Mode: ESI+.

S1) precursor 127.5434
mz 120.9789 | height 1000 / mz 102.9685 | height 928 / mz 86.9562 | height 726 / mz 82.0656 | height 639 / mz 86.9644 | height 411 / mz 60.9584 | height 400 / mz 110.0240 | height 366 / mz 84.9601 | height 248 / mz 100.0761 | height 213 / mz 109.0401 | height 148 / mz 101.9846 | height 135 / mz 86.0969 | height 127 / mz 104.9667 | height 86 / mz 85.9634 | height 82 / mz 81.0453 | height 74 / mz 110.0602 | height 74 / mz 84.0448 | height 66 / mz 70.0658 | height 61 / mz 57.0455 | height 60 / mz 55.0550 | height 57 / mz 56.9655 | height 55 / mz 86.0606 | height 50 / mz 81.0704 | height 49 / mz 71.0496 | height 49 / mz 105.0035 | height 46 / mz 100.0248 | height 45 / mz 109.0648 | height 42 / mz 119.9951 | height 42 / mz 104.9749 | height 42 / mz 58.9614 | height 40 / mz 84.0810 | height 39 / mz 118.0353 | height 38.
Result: No confident formula. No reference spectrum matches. Retention 0.9 min.

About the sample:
Mass spectrometer: Q Exactive Plus
Study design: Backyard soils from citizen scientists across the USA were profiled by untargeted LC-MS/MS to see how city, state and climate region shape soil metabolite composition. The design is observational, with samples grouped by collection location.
Material: backyard soil
Method: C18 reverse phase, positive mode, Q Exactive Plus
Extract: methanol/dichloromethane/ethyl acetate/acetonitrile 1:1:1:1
Setting: city: McLoud
State: OK
Project: Universtiy of Oklahoma USA soils 2019
Tags: soil, citizen science
